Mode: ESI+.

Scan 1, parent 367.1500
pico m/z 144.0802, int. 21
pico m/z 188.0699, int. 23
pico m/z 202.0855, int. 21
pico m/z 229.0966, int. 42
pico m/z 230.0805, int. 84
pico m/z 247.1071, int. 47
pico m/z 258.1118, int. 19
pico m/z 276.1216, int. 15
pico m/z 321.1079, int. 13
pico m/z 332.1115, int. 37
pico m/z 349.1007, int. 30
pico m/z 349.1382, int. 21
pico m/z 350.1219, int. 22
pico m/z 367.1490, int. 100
Tentatively Tryptophan 2-C-mannoside, NC(Cc1c(C2OC(CO)C(O)C(O)C2O)[nH]c2ccccc12)C(=O)O (C17H22N2O7, [M+H]+). Retention 1.2 min.
Ranked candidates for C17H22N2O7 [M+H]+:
  Tryptophan 2-C-mannoside, NC(Cc1c(C2OC(CO)C(O)C(O)C2O)[nH]c2ccccc12)C(=O)O: 0.60
  O=C(O)C1Cc2c([nH]c3ccccc23)C(C(O)C(O)C(O)C(O)CO)N1: 0.10
  1-beta-D-Glucopyranosyl-L-tryptophan, NC(Cc1cn(C2OC(CO)C(O)C(O)C2O)c2ccccc12)C(=O)O: 0.06
  something else: 0.24

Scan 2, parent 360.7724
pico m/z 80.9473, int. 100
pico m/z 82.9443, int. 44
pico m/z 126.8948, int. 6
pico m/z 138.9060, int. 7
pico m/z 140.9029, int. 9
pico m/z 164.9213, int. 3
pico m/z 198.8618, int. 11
Likely inorganic or metal-containing ion. Retention 0.6 min.

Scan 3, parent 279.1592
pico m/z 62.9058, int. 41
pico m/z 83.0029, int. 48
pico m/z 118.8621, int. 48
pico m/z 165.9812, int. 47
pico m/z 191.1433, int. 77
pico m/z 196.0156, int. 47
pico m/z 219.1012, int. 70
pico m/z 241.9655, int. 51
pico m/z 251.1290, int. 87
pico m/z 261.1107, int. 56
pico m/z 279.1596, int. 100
Composition C16H23O4+; not identified further. A better scan would help confirm this. Retention 0.1 min.

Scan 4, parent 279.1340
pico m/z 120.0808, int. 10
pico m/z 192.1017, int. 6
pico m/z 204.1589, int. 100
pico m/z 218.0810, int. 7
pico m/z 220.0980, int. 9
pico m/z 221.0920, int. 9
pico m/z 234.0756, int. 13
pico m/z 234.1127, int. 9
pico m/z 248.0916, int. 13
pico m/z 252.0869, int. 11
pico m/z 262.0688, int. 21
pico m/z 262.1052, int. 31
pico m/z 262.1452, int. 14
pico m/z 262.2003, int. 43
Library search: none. No confident formula. Losses from the precursor: CH5N to 248.0916, C2H7N to 234.0756. Low-mass fragments fit 120.0808 C8H10N+. Retention 1.3 min.

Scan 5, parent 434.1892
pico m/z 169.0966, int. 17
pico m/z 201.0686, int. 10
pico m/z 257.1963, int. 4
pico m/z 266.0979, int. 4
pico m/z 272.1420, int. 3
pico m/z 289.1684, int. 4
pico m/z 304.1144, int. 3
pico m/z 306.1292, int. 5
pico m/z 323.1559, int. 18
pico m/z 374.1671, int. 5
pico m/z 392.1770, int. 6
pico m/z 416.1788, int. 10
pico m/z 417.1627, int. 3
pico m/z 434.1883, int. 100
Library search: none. Candidate ion formulas, none certain: C25H28N3O2S+ (74% of fragment height); C19H29N3NaO7+ (76% of fragment height). The first would be C25H27N3O2S as [M+H]+. Losses from the precursor: C2H2O to 392.1770, C2H4O2 to 374.1671. Low-mass fragments fit 169.0966 C8H13N2O2+. Retention 1.0 min.

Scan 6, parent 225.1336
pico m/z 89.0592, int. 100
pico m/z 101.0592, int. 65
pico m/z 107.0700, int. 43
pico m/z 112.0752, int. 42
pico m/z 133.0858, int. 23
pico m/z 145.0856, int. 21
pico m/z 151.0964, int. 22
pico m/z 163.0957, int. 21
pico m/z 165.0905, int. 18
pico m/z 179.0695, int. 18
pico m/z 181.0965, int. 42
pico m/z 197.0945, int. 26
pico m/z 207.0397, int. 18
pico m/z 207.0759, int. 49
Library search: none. No confident formula. Low-mass fragments fit 112.0752 C6H10NO+, 107.0700 C4H11O3+, 89.0592 C4H9O2+. Commonly read as 89.0592 (polyethylene glycol unit), though other structures fit. Retention 1.2 min.

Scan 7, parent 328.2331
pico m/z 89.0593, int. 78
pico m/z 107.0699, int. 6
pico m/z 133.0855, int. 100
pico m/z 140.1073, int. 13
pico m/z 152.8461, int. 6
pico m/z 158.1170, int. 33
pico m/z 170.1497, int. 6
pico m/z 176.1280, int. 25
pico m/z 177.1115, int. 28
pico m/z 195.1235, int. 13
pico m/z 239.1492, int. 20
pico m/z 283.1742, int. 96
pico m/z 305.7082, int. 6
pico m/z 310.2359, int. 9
Tentative composition C14H34NO7+. Class: Organooxygen compounds. Retention 0.7 min.

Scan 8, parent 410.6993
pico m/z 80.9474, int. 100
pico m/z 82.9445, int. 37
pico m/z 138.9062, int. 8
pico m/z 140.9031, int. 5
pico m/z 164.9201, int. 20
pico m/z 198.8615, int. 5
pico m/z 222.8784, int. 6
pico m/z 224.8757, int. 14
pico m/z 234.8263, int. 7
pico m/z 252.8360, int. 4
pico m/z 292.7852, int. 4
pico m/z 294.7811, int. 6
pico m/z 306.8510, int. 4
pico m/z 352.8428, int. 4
Likely inorganic or metal-containing ion. Retention 0.6 min.

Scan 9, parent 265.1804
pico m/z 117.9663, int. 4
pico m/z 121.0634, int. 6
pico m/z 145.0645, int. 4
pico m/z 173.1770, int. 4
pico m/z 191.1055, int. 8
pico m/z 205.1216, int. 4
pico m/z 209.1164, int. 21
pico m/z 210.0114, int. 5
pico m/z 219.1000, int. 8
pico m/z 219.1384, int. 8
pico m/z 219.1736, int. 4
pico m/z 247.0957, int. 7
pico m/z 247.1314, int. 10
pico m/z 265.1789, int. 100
Composition C16H25O3+; not identified further. A better scan would help confirm this. Retention 0.3 min.

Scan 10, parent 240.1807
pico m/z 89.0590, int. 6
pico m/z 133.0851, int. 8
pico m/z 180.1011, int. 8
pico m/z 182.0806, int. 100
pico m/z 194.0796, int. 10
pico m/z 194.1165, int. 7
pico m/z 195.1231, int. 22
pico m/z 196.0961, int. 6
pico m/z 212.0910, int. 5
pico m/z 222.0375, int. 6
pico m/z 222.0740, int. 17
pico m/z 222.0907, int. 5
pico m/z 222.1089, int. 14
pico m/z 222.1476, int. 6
Composition C10H26NO5+; not identified further. A better scan would help confirm this. Retention 0.9 min.

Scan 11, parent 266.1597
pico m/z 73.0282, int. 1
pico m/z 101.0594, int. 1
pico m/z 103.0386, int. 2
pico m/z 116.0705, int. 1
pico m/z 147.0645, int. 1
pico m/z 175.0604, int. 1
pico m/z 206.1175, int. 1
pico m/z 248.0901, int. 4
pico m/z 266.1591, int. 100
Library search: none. No confident formula. Low-mass fragments fit 103.0386 C4H7O3+, 101.0594 C5H9O2+, 73.0282 C3H5O2+. Retention 0.8 min.

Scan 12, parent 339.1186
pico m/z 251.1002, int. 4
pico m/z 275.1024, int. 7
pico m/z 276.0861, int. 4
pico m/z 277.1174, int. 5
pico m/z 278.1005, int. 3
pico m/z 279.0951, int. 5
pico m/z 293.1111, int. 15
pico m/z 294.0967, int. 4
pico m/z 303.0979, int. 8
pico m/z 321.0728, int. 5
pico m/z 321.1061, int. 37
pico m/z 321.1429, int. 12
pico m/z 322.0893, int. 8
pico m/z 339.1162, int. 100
C15H19N2O7+; most likely C15H18N2O7 as [M+H]+. No structure assigned. Retention 1.2 min.

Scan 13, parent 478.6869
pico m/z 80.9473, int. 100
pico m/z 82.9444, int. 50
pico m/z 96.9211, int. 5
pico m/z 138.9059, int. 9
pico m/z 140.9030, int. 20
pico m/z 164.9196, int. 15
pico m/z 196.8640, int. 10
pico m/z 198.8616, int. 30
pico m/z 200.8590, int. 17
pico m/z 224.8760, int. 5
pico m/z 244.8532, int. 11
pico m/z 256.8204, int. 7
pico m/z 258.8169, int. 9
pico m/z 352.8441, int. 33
Likely inorganic or metal-containing ion. Retention 0.6 min.

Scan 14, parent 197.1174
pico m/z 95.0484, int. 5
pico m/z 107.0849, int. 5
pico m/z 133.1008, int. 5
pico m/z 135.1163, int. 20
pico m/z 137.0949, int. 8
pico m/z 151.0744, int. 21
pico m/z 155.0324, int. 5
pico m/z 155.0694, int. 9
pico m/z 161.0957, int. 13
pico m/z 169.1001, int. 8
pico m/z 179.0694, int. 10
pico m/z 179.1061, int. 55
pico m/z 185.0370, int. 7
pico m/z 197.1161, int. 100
Tentatively Loliolide, CC1(C)CC(O)CC2(C)OC(=O)C=C12 (C11H16O3, [M+H]+). Retention 0.1 min.
Ranked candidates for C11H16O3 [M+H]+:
  Loliolide, CC1(C)CC(O)CC2(C)OC(=O)C=C12: 0.59
  something else: 0.41

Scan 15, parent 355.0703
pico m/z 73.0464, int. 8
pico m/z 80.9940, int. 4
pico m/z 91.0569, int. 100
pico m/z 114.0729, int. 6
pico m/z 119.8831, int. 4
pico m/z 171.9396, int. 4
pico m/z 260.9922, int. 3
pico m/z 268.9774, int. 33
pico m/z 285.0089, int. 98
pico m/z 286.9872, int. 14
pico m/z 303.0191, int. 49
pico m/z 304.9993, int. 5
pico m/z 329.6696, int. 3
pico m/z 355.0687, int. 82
Likely siloxane background ion. A better scan would help confirm this. Retention 0.4 min.

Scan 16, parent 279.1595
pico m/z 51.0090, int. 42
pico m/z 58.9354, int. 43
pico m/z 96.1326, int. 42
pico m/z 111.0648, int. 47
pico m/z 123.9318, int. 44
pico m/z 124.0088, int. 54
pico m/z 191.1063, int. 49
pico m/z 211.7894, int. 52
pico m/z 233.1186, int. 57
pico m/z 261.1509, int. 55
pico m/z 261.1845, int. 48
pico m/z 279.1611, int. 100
Composition C16H23O4+; not identified further. A better scan would help confirm this. Retention 0.5 min.

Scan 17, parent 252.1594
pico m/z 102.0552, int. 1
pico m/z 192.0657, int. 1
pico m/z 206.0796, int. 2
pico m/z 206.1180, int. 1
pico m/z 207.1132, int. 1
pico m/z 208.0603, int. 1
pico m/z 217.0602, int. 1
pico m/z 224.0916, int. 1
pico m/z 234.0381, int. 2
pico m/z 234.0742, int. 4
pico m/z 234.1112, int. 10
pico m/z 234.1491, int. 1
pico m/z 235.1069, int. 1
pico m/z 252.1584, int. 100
Tentative composition C14H22NO3+. This spectrum alone may not be enough to confirm it. Retention 1.3 min.

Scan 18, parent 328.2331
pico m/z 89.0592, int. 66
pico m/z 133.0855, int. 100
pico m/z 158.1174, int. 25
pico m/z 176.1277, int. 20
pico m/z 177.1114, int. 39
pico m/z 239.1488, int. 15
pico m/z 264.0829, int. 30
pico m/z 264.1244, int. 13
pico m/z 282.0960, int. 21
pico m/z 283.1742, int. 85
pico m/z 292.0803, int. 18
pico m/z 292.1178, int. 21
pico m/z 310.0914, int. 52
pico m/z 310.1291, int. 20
Tentative composition C14H34NO7+. Retention 1.1 min.

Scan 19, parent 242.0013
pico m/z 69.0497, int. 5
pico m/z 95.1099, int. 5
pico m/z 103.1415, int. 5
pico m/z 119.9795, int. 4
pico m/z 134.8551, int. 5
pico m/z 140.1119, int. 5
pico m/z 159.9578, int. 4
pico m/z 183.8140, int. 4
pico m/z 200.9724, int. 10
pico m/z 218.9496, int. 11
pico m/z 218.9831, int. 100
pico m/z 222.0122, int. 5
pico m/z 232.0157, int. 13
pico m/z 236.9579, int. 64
Likely inorganic or metal-containing ion. Retention 0.6 min.

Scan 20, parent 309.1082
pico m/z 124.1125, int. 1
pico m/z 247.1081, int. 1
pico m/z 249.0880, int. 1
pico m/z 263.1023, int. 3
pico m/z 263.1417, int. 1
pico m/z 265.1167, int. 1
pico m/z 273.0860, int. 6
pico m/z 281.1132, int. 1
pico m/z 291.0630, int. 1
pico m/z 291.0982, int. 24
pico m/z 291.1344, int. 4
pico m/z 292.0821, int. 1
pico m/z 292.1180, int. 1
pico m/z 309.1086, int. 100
Composition C14H17N2O6+; not identified further. A better scan would help confirm this. Retention 1.1 min.

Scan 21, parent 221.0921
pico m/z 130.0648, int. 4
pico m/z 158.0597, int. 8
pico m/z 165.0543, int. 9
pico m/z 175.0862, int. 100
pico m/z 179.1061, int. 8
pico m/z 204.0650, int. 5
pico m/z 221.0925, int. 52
Tentatively Oxindolylalanine, NC(CC1C(=O)Nc2ccccc21)C(=O)O (C11H12N2O3, [M+H]+). Retention 1.4 min.
Ranked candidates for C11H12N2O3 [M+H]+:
  Oxindolylalanine, NC(CC1C(=O)Nc2ccccc21)C(=O)O: 0.62
  O=C(O)C1CC2c3ccccc3NOC2N1: 0.04
  2-(3-amino-2-oxo-3,4-dihydro-1H-quinolin-4-yl)acetic acid, NC1C(=O)Nc2ccccc2C1CC(=O)O: 0.04
  O=C(O)C1CC2(O)c3ccccc3NC2N1: 0.03
  something else: 0.27

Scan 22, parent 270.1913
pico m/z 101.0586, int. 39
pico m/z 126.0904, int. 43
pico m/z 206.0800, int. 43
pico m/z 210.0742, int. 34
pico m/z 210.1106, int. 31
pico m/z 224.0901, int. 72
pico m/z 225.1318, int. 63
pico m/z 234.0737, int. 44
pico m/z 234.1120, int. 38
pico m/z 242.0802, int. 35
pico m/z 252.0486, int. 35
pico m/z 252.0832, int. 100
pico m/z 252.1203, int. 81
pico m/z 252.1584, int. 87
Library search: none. No confident formula. Losses from the precursor: C2H7N to 225.1318. Retention 1.2 min.

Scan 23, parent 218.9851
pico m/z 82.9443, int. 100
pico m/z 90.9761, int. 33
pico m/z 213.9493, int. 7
Likely inorganic or metal-containing ion. Retention 0.6 min.

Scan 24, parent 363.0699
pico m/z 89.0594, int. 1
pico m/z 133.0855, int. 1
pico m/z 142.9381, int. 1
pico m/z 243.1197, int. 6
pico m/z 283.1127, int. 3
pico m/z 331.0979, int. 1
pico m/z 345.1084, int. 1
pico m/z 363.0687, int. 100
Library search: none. No confident formula. Losses from the precursor: SO3 to 283.1127. Low-mass fragments fit 133.0855 C6H13O3+, 89.0594 C4H9O2+. Retention 0.6 min.

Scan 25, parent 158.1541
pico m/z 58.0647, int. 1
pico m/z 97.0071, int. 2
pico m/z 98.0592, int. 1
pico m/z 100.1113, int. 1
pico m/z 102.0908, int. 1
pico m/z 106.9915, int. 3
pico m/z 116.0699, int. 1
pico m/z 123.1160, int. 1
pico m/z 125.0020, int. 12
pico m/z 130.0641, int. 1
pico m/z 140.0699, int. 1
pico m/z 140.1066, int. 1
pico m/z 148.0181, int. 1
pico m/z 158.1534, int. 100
C9H20NO+; most likely C9H19NO as [M+H]+. No structure assigned. Retention 0.9 min.

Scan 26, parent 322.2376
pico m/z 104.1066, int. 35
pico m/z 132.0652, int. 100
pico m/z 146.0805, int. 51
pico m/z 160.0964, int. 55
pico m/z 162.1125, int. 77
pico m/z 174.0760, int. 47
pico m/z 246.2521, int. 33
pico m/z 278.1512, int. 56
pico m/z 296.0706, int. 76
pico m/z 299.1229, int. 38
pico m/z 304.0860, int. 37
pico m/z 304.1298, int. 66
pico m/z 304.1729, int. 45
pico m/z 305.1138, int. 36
Composition C19H32NO3+; not identified further. Retention 0.8 min.

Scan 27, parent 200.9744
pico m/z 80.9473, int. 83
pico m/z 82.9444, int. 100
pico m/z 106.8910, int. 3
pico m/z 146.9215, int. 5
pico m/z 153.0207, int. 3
Likely inorganic or metal-containing ion. Retention 0.6 min.

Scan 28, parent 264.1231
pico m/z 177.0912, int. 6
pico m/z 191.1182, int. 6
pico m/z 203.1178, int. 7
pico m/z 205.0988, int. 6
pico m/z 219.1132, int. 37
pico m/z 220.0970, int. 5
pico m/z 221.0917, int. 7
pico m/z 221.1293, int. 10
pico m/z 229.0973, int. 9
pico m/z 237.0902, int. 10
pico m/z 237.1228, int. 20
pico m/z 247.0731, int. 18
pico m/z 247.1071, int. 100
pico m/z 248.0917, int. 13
Probably not a sample metabolite as such: calcium adduct ion, CaC8H22N3O4+. Retention 1.4 min.

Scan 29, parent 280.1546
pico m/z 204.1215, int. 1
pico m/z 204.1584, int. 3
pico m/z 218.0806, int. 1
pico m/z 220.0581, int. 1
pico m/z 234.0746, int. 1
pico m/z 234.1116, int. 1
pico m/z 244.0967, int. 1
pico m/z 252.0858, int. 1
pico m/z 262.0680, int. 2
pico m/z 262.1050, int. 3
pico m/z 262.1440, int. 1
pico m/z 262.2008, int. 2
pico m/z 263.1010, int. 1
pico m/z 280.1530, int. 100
Tentative composition C15H22NO4+. A better scan would help confirm this. Retention 1.2 min.

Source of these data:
Source given for the study: environmental samples
MS platform: LTQ Orbitrap Elite
Site: Imperial Beach
Latitude and longitude as deposited: 32.58 N, 117.14 W
Setting: pier ocean water
Material: seawater or river water
Method: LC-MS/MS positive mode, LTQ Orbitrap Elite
Extract: PPL solid-phase extraction
Project: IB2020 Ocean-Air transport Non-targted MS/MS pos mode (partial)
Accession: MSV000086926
